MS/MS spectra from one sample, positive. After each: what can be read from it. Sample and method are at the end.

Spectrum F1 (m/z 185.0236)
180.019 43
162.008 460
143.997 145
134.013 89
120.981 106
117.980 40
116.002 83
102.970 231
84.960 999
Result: Reads as calcium adduct ion (CaC5H9N2O3+). It comes off at 220 s.

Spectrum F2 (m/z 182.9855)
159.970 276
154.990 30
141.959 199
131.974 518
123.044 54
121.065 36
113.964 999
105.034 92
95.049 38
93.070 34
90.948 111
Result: Likely inorganic or metal-containing ion. It comes off at 203 s.

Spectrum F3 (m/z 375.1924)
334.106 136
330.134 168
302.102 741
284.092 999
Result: Best ion formula, uncertain: C20H27N2O5+. Some main peaks are unassigned, so the spectrum may be mixed. It comes off at 218 s.

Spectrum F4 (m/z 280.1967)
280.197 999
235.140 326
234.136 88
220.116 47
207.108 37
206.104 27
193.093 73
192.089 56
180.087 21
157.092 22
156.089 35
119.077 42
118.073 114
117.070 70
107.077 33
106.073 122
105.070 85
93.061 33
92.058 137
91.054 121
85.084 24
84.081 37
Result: Best ion formula, uncertain: C20H24N+. The selected precursor is its M+2 isotope peak. It comes off at 222 s.

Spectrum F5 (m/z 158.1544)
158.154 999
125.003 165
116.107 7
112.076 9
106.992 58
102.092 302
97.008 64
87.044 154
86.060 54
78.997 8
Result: Likely formula C9H19NO ([M+H]+, ion C9H20NO+). It comes off at 236 s.

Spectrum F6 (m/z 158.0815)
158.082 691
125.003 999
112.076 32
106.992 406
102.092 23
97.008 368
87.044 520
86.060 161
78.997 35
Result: Best ion formula, uncertain: C7H12NO3+. Some main peaks are unassigned, so the spectrum may be mixed. It comes off at 199 s.

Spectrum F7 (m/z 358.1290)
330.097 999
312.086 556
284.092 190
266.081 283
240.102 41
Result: Likely formula C19H19NO6 ([M+H]+, ion C19H20NO6+). It comes off at 217 s.
Structure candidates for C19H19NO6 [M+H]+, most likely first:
0.10 CCOC(=O)c1cn2c(cc1=O)-c1cc3c(cc1CC2)OCC(O)CO3
0.90 none of these
Peak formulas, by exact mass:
240.102: C15H14NO2+ loss of C4H6O4
266.081: C16H12NO3+ loss of C3H8O3
284.092: C16H14NO4+ loss of C3H6O2
312.086: C17H14NO5+ loss of C2H6O
330.097: C17H16NO6+ loss of C2H4

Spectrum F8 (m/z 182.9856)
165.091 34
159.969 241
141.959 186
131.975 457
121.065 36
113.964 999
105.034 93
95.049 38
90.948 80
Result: Likely inorganic or metal-containing ion. It comes off at 239 s.

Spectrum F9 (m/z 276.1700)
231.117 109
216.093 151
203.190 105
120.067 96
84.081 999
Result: Tentative formulas, best first: C15H22N3O2+ (56% of fragment height). It comes off at 202 s.

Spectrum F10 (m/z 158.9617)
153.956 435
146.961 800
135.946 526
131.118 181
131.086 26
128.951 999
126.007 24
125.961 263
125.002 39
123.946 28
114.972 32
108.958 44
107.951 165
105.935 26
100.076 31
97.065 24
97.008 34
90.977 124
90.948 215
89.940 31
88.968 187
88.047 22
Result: Likely inorganic or metal-containing ion. It comes off at 201 s.

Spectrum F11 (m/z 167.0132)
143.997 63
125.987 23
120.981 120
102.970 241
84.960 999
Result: Likely inorganic or metal-containing ion. It comes off at 211 s.

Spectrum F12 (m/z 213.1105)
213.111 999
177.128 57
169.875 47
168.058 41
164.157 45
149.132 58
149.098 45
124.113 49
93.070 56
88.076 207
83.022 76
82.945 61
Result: Unassigned. It comes off at 203 s.

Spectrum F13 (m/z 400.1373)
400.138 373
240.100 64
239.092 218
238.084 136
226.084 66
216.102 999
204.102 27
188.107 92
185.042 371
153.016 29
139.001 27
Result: Likely formula C19H23NO7 ([M+Na]+, ion C19H23NNaO7+). It comes off at 196 s.
Peak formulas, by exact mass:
185.042: C6H10NaO5+
188.107: C12H14NO+
216.102: C13H14NO2+ loss of C6H9NaO5
226.084: C12H13NNaO2+ loss of C7H10O5
238.084: C13H13NNaO2+ loss of C6H10O5
239.092: C12H15O5+ loss of C7H8NNaO2
240.100: C13H15NNaO2+ loss of C6H8O5
400.138: precursor

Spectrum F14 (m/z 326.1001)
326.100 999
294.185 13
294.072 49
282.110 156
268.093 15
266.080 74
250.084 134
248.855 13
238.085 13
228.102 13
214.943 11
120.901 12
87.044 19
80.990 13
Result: Likely formula C16H17NO5 ([M+Na]+, ion C16H17NNaO5+). It comes off at 207 s.
Peak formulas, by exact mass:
87.044: C4H7O2+
228.102: C14H14NO2+ loss of C2H3NaO3
238.085: C13H13NNaO2+ loss of C3H4O3
250.084: C14H13NNaO2+ loss of C2H4O3
266.080: C14H13NNaO3+ loss of C2H4O2
282.110: C15H17NNaO3+ loss of CO2
294.072: C15H13NNaO4+ loss of CH4O
326.100: precursor

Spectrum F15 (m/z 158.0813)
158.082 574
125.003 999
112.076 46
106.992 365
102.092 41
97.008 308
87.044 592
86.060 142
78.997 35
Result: Best ion formula, uncertain: C7H12NO3+. Some main peaks are unassigned, so the spectrum may be mixed. It comes off at 221 s.

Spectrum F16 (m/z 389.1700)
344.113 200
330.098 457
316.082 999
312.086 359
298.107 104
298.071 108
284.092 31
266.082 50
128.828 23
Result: Losses from the precursor: C2H7N to 344.113, C3H9N to 330.098, C3H9NO2 to 298.107. Tentative formulas, best first: C20H25N2O6+ (82% of fragment height). It comes off at 195 s.

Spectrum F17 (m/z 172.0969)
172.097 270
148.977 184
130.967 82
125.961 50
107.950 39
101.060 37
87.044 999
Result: Best ion formula, uncertain: C8H14NO3+. This spectrum alone may not be enough to confirm it. It comes off at 229 s.
Peak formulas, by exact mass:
87.044: C4H7O2+ loss of C4H7NO
172.097: precursor

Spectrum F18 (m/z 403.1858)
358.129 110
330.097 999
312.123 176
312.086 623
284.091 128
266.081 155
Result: Losses from the precursor: C2H7N to 358.129, C3H9NO2 to 312.123. It comes off at 218 s.

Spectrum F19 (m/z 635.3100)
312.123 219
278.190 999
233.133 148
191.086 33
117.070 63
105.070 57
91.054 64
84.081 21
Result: Not annotated. It comes off at 223 s.

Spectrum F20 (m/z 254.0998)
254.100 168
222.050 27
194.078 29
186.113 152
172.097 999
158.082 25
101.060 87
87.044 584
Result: Tentatively 2-[acetyl(2-acetyloxyethyl)amino]ethyl acetate, CC(=O)OCCN(CCOC(C)=O)C(C)=O (C10H17NO5, [M+Na]+). Likely class: Carboxylic acids and derivatives. It comes off at 216 s.
Structure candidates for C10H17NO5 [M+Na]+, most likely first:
0.65 2-[acetyl(2-acetyloxyethyl)amino]ethyl acetate, CC(=O)OCCN(CCOC(C)=O)C(C)=O
0.35 none of these
Peak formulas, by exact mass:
87.044: C4H7O2+ loss of C6H10NNaO3
101.060: C5H9O2+ loss of C5H8NNaO3
172.097: C8H14NO3+ loss of C2H3NaO2
186.113: C9H16NO3+ loss of CHNaO2
254.100: precursor

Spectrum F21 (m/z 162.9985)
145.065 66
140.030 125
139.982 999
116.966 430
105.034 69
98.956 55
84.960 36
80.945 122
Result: Likely inorganic or metal-containing ion. It comes off at 206 s.

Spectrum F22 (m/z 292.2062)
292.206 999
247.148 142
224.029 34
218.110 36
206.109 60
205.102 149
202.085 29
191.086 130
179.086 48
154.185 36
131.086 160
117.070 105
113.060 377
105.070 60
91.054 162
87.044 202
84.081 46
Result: Likely formula C21H25N ([M+H]+, ion C21H26N+). It comes off at 238 s.
Structure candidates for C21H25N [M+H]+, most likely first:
0.17 Melitracen, CN(C)CCC=C1c2ccccc2C(C)(C)c2ccccc21
0.17 CN(C)CCC=C1C=CC2=C(CCC=C2)Cc2ccccc21
0.11 CC1Cc2ccccc2C(=CCCN(C)C)c2ccccc21
0.05 CN(C)CCCC1c2ccccc2C2CC2c2ccccc21
0.50 none of these
Peak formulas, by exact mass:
84.081: C5H10N+
91.054: C7H7+
105.070: C8H9+ loss of C13H17N
117.070: C9H9+ loss of C12H17N
131.086: C10H11+ loss of C11H15N
179.086: C14H11+ loss of C7H15N
191.086: C15H11+ loss of C6H15N
205.102: C16H13+ loss of C5H13N
206.109: C16H14+•
247.148: C19H19+ loss of C2H7N
292.206: precursor

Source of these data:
Instrument: Q-Exactive
Preparation in this study: Q-Exactive LC-MS/MS with collision energy 15 or stepped; HPLC fractions of extract re-analysed.
Run type: pooled QC
Project: Methylobacter Natural Product Discovery
Tags: Natural Products, Mass spectrometry, MS/MS, Discovery
